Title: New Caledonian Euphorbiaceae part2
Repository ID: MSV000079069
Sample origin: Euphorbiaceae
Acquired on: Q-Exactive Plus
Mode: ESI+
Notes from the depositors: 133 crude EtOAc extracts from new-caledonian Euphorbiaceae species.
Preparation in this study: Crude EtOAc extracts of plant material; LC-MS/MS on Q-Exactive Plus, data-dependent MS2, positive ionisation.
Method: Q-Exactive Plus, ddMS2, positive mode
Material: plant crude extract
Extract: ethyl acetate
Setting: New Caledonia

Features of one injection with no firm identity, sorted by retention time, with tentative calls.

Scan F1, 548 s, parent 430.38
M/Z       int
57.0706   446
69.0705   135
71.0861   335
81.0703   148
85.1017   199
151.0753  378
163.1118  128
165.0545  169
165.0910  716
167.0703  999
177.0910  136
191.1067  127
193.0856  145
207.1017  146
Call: Low-mass fragments fit 163.1118 C11H15O+, 85.1017 C6H13+, 81.0703 C6H9+, 71.0861 C5H11+, 69.0705 C5H9+.

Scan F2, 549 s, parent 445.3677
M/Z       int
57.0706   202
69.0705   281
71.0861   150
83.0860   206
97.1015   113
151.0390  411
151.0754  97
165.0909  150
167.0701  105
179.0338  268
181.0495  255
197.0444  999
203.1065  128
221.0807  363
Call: Low-mass fragments fit 97.1015 C7H13+, 83.0860 C6H11+, 71.0861 C5H11+, 69.0705 C5H9+.

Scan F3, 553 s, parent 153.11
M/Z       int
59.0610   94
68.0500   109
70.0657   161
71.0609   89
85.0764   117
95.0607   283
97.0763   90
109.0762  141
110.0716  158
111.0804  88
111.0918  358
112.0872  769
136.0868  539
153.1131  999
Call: Low-mass fragments fit 85.0764 C4H9N2+, 71.0609 C3H7N2+, 70.0657 C4H8N+. Often a marker: 70.0657 (proline immonium); isomers are possible.

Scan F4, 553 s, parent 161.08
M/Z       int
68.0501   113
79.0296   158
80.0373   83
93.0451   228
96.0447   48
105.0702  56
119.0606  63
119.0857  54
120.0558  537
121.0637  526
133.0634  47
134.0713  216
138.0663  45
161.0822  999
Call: Low-mass fragments fit 96.0447 C5H6NO+, 93.0451 C5H5N2+, 79.0296 C4H3N2+, 68.0501 C4H6N+.

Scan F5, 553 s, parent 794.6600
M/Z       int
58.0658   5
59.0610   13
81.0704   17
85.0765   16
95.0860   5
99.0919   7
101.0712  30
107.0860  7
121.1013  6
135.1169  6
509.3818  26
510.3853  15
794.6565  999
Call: Low-mass fragments fit 107.0860 C8H11+, 101.0712 C4H9N2O+, 99.0919 C5H11N2+, 95.0860 C7H11+, 85.0765 C4H9N2+, 81.0704 C6H9+, 59.0610 C2H7N2+.

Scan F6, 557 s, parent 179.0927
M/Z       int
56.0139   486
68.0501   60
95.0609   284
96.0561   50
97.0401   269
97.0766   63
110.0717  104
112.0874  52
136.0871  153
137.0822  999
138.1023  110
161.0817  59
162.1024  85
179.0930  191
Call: Low-mass fragments fit 137.0822 C6H9N4+, 136.0871 C7H10N3+, 112.0874 C5H10N3+, 110.0717 C5H8N3+, 97.0766 C5H9N2+, 97.0401 C4H5N2O+, 96.0561 C4H6N3+, 95.0609 C5H7N2+, 68.0501 C4H6N+.

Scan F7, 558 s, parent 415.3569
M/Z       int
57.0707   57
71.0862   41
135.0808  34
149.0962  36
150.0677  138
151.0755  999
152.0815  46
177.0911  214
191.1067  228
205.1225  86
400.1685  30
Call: Unknown.

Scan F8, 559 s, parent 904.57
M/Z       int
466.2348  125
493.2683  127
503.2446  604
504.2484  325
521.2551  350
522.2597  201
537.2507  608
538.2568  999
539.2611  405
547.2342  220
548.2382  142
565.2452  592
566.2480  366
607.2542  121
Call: Ion formula probably C55H75N4O7+. What was isolated is the M+1 isotope of that ion. Estimated probability 0.67.

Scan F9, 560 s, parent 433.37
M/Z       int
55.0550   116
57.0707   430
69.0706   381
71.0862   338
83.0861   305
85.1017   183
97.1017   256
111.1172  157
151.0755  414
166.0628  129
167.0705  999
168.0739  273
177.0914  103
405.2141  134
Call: Low-mass fragments fit 111.1172 C8H15+, 97.1017 C7H13+, 85.1017 C6H13+, 83.0861 C6H11+.

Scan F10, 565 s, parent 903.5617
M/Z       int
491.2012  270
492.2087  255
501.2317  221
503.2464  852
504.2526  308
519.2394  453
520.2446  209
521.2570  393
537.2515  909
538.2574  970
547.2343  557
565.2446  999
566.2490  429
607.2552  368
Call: No annotation.

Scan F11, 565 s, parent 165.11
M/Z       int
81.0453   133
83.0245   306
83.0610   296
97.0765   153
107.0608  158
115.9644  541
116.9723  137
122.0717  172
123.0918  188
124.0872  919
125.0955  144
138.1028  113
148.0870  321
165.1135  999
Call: Low-mass fragments fit 97.0765 C5H9N2+, 83.0610 C4H7N2+.

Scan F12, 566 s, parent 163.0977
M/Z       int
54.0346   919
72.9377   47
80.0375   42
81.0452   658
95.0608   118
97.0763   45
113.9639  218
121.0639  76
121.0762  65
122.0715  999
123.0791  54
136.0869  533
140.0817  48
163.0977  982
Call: Low-mass fragments fit 136.0869 C7H10N3+, 122.0715 C6H8N3+, 121.0762 C7H9N2+, 95.0608 C5H7N2+, 81.0452 C4H5N2+.

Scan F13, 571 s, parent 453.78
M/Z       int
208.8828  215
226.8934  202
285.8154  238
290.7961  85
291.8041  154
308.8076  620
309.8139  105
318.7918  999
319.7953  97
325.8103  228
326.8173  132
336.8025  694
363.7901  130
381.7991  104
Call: Likely inorganic or metal-containing ion. Estimated probability 0.80.

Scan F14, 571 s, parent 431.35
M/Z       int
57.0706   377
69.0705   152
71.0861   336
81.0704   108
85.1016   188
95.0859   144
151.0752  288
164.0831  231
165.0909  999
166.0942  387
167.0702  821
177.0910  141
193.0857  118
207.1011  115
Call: Low-mass fragments fit 95.0859 C7H11+, 85.1016 C6H13+, 81.0704 C6H9+, 71.0861 C5H11+, 69.0705 C5H9+.

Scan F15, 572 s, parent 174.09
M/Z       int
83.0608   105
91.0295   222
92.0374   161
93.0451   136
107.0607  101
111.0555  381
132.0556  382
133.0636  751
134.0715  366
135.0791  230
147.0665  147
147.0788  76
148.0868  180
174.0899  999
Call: Low-mass fragments fit 147.0665 C7H7N4+, 134.0715 C7H8N3+, 132.0556 C7H6N3+, 107.0607 C6H7N2+.
